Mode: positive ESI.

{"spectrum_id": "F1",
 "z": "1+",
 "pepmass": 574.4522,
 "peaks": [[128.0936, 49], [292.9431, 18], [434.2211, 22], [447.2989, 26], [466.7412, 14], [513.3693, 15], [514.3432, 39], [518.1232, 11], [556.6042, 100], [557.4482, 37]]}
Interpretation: Tentative composition C35H60NO5+. A better scan would help confirm this. Much of the strong signal is not assigned to this ion. RT = 83.4 min

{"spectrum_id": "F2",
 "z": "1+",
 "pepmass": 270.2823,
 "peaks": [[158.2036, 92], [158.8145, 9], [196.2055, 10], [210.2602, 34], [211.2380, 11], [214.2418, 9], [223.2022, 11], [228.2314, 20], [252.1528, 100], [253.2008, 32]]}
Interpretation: Tentative composition C17H36NO+. A better scan would help confirm this. Much of the strong signal is not assigned to this ion. RT = 83.6 min

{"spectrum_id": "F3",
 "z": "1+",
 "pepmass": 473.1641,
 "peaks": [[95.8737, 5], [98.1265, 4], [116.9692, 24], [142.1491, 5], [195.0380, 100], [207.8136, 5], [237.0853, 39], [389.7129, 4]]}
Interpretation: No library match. Candidate ion formulas, none certain: C24H24F3N4OS+ 0.30. RT = 83.7 min

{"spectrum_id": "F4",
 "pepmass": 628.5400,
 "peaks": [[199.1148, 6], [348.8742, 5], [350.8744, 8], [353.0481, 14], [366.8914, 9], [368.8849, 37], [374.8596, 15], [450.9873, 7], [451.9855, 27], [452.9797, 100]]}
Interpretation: Likely inorganic or metal-containing ion. Estimated probability 0.80. RT = 83.8 min

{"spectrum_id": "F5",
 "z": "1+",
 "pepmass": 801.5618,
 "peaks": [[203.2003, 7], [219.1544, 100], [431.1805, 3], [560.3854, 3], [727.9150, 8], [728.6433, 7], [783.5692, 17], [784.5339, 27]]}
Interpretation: Tentative composition C48H73N4O6+. A better scan would help confirm this. Much of the strong signal is not assigned to this ion. RT = 83.9 min

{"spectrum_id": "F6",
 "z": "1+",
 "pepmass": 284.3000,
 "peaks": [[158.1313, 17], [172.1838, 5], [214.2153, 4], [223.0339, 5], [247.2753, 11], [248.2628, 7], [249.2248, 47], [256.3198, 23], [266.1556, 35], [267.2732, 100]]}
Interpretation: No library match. No confident formula. Precursor loses NH3 to 267.2732. RT = 84.1 min

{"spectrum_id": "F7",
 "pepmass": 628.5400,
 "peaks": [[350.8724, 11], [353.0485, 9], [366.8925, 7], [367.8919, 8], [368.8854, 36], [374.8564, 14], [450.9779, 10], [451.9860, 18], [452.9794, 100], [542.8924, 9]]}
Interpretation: Likely inorganic or metal-containing ion. Estimated probability 0.80. RT = 84.9 min

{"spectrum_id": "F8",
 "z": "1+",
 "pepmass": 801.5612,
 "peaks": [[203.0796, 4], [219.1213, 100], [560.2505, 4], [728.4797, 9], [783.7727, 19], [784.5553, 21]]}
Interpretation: Tentatively Irganox 3114, CC(C)(C)c1cc(Cn2c(=O)n(Cc3cc(C(C)(C)C)c(O)c(C(C)(C)C)c3)c(=O)n(Cc3cc(C(C)(C)C)c(O)c(C(C)(C)C)c3)c2=O)cc(C(C)(C)C)c1O (C48H69N3O6, [M+NH4]+). A better scan would help confirm this. Estimated probability 0.58. RT = 85.0 min.
Candidates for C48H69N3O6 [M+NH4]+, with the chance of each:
  Irganox 3114, CC(C)(C)c1cc(Cn2c(=O)n(Cc3cc(C(C)(C)C)c(O)c(C(C)(C)C)c3)c(=O)n(Cc3cc(C(C)(C)C)c(O)c(C(C)(C)C)c3)c2=O)cc(C(C)(C)C)c1O, p=0.58
  none of these, p=0.42
Peak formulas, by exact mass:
  203.0796: C6H11N4O4+
  219.1213: C17H15+

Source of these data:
Sample origin: Mus musculus
Acquired on: LTQ Orbitrap Velos
Preparation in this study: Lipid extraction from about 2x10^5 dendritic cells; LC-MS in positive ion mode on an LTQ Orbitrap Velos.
Run details: treatment: mock inoculum; time: 8 h; method: lipidomics, positive mode, LTQ Orbitrap Velos; material: dendritic cells
Dataset: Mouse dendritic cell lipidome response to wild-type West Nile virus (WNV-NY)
Tags: omics, proteomics, West Nile virus
MassIVE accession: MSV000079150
